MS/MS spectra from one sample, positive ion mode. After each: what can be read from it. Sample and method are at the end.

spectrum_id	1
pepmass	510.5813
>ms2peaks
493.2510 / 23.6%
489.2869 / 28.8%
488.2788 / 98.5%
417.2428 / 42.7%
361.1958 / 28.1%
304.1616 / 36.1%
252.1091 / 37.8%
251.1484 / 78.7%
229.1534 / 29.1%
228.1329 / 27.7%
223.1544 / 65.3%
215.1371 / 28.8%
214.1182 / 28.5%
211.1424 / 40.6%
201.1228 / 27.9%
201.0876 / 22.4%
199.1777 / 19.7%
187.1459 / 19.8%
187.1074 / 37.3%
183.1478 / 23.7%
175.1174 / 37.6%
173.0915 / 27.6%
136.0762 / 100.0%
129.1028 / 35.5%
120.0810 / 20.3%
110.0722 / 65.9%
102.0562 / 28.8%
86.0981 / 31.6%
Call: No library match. Formula: undetermined. Low-mass fragments fit 173.0915 C7H13N2O3+, 136.0762 C8H10NO+, 129.1028 C6H13N2O+, 120.0810 C8H10N+. Commonly read as 136.0762 (tyrosine immonium), 120.0810 (phenylalanine immonium), though other structures fit. It comes off at 3.4 min.

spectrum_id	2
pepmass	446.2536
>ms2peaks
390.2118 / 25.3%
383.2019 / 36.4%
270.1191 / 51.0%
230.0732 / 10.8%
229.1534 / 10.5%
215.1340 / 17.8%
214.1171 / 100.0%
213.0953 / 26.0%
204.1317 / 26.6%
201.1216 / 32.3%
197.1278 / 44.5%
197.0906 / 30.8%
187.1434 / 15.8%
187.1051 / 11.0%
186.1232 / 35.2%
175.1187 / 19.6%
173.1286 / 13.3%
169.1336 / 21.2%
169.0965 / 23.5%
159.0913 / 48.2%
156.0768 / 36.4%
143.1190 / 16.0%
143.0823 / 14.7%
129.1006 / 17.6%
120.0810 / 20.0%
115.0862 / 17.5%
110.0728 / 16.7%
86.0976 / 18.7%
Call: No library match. Formula: undetermined. Low-mass fragments fit 169.1336 C9H17N2O+, 159.0913 C10H11N2+, 120.0810 C8H10N+, 115.0862 C5H11N2O+. Commonly read as 159.0913 (tryptophan immonium), 120.0810 (phenylalanine immonium), though other structures fit. It comes off at 3.5 min.

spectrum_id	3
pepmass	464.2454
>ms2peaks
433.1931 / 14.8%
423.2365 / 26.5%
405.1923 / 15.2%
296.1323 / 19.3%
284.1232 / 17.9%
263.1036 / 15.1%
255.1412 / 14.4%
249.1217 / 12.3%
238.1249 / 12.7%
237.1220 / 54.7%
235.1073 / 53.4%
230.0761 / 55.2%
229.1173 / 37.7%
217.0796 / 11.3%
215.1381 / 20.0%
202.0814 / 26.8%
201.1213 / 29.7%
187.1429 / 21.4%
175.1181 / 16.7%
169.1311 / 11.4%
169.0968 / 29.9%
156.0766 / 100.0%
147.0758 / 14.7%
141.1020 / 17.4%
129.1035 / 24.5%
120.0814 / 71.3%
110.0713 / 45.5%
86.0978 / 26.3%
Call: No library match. Formula: undetermined. Low-mass fragments fit 147.0758 C5H11N2O3+, 120.0814 C8H10N+. Commonly read as 120.0814 (phenylalanine immonium), though other structures fit. It comes off at 3.4 min.

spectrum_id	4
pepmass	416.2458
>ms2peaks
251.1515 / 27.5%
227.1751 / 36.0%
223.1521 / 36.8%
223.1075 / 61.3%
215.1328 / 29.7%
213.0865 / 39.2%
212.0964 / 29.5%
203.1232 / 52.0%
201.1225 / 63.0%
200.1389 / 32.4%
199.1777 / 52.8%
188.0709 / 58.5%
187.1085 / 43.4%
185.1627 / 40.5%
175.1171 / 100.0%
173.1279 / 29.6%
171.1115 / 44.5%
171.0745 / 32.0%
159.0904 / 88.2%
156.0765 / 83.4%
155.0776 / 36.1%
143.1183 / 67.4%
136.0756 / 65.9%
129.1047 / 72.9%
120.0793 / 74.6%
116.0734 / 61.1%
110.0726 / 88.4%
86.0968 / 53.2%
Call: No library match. Formula: undetermined. Low-mass fragments fit 156.0765 C6H10N3O2+, 143.1183 C7H15N2O+, 86.0968 C5H12N+. Commonly read as 86.0968 (leucine or isoleucine immonium), though other structures fit. It comes off at 3.4 min.

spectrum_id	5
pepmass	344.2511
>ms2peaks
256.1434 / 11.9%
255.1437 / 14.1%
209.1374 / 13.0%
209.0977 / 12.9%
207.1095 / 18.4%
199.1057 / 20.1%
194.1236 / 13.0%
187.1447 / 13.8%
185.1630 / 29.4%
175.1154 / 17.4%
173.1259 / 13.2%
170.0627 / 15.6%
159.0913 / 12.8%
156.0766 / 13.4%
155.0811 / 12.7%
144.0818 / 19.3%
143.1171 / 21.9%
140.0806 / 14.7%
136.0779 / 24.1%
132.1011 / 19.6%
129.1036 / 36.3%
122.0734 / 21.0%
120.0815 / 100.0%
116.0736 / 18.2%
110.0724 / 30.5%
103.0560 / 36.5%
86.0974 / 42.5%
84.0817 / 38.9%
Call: Best ion formula, uncertain: C17H34N3O4+. This scan alone may not settle the call. It comes off at 3.5 min.

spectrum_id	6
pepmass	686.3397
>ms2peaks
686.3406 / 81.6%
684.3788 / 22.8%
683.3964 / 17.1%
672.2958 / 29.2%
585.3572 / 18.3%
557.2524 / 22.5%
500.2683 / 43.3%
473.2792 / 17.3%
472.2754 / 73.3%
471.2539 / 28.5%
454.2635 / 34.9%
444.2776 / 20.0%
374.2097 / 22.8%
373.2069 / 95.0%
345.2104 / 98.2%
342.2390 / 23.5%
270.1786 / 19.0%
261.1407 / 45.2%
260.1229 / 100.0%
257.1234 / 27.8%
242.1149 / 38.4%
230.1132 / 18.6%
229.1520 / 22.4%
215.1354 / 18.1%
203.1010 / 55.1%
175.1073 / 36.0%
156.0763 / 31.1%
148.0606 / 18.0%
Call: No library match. Formula: undetermined. Low-mass fragments fit 156.0763 C6H10N3O2+. It comes off at 3.4 min.

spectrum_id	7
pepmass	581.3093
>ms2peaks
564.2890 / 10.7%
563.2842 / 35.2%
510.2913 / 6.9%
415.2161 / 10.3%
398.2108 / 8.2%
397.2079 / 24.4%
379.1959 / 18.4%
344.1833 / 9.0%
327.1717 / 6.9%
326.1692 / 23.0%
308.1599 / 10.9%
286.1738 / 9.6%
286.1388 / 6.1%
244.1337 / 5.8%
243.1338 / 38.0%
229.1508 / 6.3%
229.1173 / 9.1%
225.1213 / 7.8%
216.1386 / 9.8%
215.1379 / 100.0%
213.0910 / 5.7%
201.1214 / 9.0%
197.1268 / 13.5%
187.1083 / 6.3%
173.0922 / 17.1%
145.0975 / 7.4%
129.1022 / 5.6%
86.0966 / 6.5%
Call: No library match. Formula: undetermined. Low-mass fragments fit 129.1022 C6H13N2O+, 86.0966 C5H12N+. It comes off at 3.5 min.

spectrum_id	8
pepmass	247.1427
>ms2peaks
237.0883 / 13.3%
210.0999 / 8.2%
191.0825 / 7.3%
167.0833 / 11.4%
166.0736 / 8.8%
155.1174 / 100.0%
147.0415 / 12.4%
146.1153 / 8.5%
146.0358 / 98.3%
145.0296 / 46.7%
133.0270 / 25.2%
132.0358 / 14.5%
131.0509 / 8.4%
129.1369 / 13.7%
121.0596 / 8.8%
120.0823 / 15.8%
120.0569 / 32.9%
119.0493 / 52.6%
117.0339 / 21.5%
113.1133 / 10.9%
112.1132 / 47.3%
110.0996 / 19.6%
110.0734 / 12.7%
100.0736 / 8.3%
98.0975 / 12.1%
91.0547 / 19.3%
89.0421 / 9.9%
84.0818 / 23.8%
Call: Best ion formula, uncertain: C14H19N2O2+. This scan alone may not settle the call. It comes off at 3.4 min.
Peak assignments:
- m/z 91.0547 C7H7+
- m/z 117.0339 C8H5O+
- m/z 119.0493 C8H7O+
- m/z 120.0569 C8H8O+•
- m/z 146.0358 C9H6O2+•
- m/z 155.1174 C8H15N2O+

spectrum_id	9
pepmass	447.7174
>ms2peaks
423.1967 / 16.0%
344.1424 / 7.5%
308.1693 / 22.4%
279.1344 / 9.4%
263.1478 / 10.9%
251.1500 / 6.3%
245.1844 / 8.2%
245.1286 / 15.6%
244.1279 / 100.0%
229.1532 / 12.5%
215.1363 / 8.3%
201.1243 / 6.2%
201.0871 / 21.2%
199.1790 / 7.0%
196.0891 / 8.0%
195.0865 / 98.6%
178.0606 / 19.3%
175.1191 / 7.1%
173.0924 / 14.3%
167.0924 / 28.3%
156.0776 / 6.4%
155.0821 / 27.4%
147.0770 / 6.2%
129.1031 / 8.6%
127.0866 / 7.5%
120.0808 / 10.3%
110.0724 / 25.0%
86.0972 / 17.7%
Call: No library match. Formula: undetermined. Low-mass fragments fit 127.0866 C6H11N2O+, 120.0808 C8H10N+, 86.0972 C5H12N+. Commonly read as 86.0972 (leucine or isoleucine immonium), though other structures fit. It comes off at 3.3 min.

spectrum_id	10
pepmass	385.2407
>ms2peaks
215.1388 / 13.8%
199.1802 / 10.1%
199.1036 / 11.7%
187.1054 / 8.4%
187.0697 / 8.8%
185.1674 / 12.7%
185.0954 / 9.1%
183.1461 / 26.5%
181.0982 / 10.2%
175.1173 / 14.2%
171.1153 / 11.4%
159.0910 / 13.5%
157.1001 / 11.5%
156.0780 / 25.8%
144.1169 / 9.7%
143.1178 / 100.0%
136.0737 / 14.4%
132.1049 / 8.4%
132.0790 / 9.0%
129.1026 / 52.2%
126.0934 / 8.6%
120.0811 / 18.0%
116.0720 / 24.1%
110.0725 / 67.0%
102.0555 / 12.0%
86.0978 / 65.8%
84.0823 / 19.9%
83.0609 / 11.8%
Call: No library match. Formula: undetermined. Low-mass fragments fit 159.0910 C10H11N2+, 129.1026 C6H13N2O+, 120.0811 C8H10N+, 102.0555 C4H8NO2+, 83.0609 C4H7N2+. Commonly read as 120.0811 (phenylalanine immonium), though other structures fit. It comes off at 3.3 min.

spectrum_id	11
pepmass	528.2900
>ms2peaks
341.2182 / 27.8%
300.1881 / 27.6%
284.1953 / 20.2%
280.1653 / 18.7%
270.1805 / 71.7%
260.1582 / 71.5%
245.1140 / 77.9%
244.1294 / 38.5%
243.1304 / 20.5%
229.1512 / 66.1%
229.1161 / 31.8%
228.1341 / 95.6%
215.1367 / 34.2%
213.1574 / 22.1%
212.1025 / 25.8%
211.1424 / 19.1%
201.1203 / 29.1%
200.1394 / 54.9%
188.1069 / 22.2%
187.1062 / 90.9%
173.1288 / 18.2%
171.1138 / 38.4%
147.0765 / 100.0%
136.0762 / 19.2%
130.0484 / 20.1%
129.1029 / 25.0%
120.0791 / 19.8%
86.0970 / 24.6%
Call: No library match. Formula: undetermined. Low-mass fragments fit 147.0765 C5H11N2O3+, 136.0762 C8H10NO+, 129.1029 C6H13N2O+, 86.0970 C5H12N+. Commonly read as 136.0762 (tyrosine immonium), 86.0970 (leucine or isoleucine immonium), though other structures fit. It comes off at 3.4 min.

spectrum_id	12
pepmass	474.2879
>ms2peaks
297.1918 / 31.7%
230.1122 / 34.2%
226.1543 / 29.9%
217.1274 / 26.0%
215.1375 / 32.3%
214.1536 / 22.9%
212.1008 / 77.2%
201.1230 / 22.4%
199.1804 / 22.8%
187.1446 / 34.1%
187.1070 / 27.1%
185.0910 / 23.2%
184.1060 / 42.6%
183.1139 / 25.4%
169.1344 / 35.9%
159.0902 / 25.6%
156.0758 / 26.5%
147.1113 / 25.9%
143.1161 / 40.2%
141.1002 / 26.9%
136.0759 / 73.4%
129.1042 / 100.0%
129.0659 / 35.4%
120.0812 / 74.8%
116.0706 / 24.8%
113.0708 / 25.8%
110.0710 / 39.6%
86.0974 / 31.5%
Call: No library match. Formula: undetermined. Low-mass fragments fit 169.1344 C9H17N2O+, 156.0758 C6H10N3O2+, 136.0759 C8H10NO+, 129.0659 C5H9N2O2+, 120.0812 C8H10N+, 116.0706 C5H10NO2+, 113.0708 C5H9N2O+, 110.0710 C5H8N3+. Commonly read as 136.0759 (tyrosine immonium), 120.0812 (phenylalanine immonium), 110.0710 (histidine immonium), though other structures fit. It comes off at 3.4 min.

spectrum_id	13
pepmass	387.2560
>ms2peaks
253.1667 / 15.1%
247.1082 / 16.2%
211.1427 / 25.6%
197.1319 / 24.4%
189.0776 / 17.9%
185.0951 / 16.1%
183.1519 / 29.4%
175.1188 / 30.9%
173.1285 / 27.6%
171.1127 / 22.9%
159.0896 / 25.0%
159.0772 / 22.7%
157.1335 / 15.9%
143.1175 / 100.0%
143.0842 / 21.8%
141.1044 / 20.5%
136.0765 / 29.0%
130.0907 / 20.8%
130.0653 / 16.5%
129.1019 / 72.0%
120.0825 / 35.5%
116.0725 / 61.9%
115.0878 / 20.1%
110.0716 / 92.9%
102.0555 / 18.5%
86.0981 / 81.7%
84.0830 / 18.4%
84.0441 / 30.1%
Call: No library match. Formula: undetermined. Low-mass fragments fit 157.1335 C8H17N2O+, 130.0653 C9H8N+, 102.0555 C4H8NO2+, 84.0441 C4H6NO+. Commonly read as 130.0653 (indole methylene), 84.0441 (glutamate or glutamine fragment), though other structures fit. It comes off at 3.3 min.

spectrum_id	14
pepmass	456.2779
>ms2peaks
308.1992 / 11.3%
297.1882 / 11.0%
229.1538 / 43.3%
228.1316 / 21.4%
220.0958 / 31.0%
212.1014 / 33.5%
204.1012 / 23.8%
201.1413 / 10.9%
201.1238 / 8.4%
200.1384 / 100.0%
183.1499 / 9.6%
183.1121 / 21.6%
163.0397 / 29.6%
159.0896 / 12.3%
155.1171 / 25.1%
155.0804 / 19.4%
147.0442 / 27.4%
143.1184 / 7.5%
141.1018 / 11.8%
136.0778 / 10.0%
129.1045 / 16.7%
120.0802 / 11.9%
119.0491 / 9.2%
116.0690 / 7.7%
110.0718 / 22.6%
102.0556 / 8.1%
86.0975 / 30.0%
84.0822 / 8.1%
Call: Best ion formula, uncertain: C21H38N5O6+. This scan alone may not settle the call. It comes off at 3.5 min.
Peak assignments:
- m/z 102.0556 C4H8NO2+
- m/z 110.0718 C5H8N3+
- m/z 119.0491 C8H7O+
- m/z 120.0802 C8H10N+
- m/z 141.1018 C7H13N2O+
- m/z 143.1184 C7H15N2O+
- m/z 147.0442 C9H7O2+
- m/z 155.1171 C8H15N2O+
- m/z 163.0397 C9H7O3+
- m/z 183.1121 C9H15N2O2+
- m/z 183.1499 C10H19N2O+
- m/z 200.1384 C9H18N3O2+
- m/z 201.1238 C9H17N2O3+
- m/z 204.1012 C12H14NO2+
- m/z 220.0958 C12H14NO3+
- m/z 229.1538 C11H21N2O3+

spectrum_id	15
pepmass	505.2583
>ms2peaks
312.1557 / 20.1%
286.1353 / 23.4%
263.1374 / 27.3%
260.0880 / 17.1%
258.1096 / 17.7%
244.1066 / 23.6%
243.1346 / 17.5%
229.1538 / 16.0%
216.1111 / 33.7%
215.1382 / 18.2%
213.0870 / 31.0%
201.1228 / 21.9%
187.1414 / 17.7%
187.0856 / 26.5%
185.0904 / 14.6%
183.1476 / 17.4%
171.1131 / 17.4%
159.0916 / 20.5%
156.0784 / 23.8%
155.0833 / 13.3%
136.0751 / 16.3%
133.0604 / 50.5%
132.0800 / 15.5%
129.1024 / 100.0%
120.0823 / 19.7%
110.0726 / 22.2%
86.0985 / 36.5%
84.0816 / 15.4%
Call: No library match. Formula: undetermined. Low-mass fragments fit 159.0916 C10H11N2+, 132.0800 C9H10N+, 129.1024 C6H13N2O+, 84.0816 C5H10N+. Commonly read as 159.0916 (tryptophan immonium), 84.0816 (lysine or pipecolate immonium), though other structures fit. It comes off at 3.4 min.

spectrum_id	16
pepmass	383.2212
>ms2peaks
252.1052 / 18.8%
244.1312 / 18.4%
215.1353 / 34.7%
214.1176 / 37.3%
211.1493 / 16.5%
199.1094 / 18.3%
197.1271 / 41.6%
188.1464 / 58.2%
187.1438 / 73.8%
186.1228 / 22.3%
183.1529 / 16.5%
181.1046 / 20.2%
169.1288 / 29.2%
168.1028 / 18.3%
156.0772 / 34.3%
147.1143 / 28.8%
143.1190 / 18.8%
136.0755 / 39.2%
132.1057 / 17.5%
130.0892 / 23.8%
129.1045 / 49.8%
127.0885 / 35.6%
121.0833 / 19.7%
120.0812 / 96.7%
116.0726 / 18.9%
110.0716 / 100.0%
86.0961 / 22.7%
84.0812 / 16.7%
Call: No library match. Formula: undetermined. Low-mass fragments fit 120.0812 C8H10N+, 86.0961 C5H12N+, 84.0812 C5H10N+. Commonly read as 120.0812 (phenylalanine immonium), 86.0961 (leucine or isoleucine immonium), 84.0812 (lysine or pipecolate immonium), though other structures fit. It comes off at 3.4 min.

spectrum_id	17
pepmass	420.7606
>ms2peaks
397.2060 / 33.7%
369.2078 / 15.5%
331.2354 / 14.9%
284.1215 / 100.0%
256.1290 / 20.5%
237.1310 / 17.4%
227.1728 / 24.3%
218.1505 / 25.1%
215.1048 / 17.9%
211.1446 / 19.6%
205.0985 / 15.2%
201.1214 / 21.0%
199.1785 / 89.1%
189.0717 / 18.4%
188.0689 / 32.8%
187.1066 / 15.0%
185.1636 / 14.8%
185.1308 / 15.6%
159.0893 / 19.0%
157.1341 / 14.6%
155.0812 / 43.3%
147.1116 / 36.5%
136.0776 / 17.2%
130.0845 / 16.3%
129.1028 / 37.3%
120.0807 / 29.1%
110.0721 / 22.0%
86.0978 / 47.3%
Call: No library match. Formula: undetermined. Low-mass fragments fit 157.1341 C8H17N2O+, 129.1028 C6H13N2O+, 120.0807 C8H10N+. Commonly read as 120.0807 (phenylalanine immonium), though other structures fit. It comes off at 3.4 min.

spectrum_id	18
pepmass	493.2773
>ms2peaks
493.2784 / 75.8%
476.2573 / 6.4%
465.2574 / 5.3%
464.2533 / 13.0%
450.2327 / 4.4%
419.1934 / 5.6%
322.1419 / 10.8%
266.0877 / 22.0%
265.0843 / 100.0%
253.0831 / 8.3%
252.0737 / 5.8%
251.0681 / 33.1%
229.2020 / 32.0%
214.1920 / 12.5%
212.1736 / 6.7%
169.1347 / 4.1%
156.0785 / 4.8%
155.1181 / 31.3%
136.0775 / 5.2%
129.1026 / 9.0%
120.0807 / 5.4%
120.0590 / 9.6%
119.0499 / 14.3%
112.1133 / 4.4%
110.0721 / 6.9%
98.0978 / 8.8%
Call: Tentatively O=C1C2c3cc(ccc3OC2c2ccc(O)cc2)C2CC(O)=NCCCN1CCCCNCCCN2 or a related isomer (C28H36N4O4, [M+H]+). It comes off at 3.3 min.
Chance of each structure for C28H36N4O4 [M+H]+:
- O=C1C2c3cc(ccc3OC2c2ccc(O)cc2)C2CC(O)=NCCCN1CCCCNCCCN2: 35%
- O=C1CC2NCCCNCCCCN(CCCN1)C(=O)C=Cc1ccc(O)c(c1)Oc1ccc2cc1: 12%
- O=C1CC2NCCCNCCCCN(CCCN1)C(=O)C1c3c(cccc32)OC1c1ccc(O)cc1: 11%
- O=C1CC2NCCCCNCCCN(CCCN1)C(=O)C1c3cc2ccc3OC1c1ccc(O)cc1: 6%
- none of these: 36%
Peak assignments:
- m/z 110.0721 C5H8N3+
- m/z 119.0499 C8H7O+
- m/z 120.0807 C8H10N+
- m/z 129.1026 C6H13N2O+
- m/z 155.1181 C8H15N2O+
- m/z 214.1920 C11H24N3O+
- m/z 229.2020 C11H25N4O+
- m/z 251.0681 C14H9N3O2+•
- m/z 464.2533 C27H34N3O4+
- m/z 493.2784 C28H37N4O4+ precursor

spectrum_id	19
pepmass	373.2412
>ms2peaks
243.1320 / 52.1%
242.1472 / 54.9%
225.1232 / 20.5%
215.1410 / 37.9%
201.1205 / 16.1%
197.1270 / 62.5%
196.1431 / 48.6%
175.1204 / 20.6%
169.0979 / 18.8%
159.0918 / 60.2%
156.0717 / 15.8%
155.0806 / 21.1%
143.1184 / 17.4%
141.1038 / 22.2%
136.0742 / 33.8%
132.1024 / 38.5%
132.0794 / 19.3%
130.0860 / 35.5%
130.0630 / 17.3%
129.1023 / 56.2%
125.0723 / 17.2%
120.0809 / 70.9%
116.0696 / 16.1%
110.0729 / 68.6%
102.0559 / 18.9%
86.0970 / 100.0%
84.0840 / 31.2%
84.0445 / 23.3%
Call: Best ion formula, uncertain: C17H33N4O5+. It comes off at 3.3 min.
Chance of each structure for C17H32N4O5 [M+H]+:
- Gln-Ile-Leu, CCC(C)C(NC(=O)C(N)CCC(N)=O)C(=O)NC(CC(C)C)C(=O)O: 15%
- Leu-Gln-Ile, CCC(C)C(NC(=O)C(CCC(N)=O)NC(=O)C(N)CC(C)C)C(=O)O: 9%
- Gln-Ile-Ile, CCC(C)C(NC(=O)C(NC(=O)C(N)CCC(N)=O)C(C)CC)C(=O)O: 7%
- Leu-Gln-Leu, CC(C)CC(N)C(=O)NC(CCC(N)=O)C(=O)NC(CC(C)C)C(=O)O: 6%
- Gln-Leu-Ile, CCC(C)C(NC(=O)C(CC(C)C)NC(=O)C(N)CCC(N)=O)C(=O)O: 4%
- none of these: 59%
Peak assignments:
- m/z 84.0445 C4H6NO+
- m/z 86.0970 C5H12N+
- m/z 102.0559 C4H8NO2+
- m/z 120.0809 C8H10N+
- m/z 129.1023 C6H13N2O+
- m/z 130.0860 C6H12NO2+
- m/z 132.1024 C6H14NO2+
- m/z 136.0742 C6H8N4+•
- m/z 143.1184 C7H15N2O+
- m/z 155.0806 C7H11N2O2+
- m/z 159.0918 C10H11N2+
- m/z 169.0979 C8H13N2O2+
- m/z 225.1232 C11H17N2O3+

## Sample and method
Organism: Mus musculus
Mass spectrometer: maXis 4G
Extract: methanol-water (7:3)
Material: jejunum
Treatment: vehicle
Project: Bile acids gavage experiment
MassIVE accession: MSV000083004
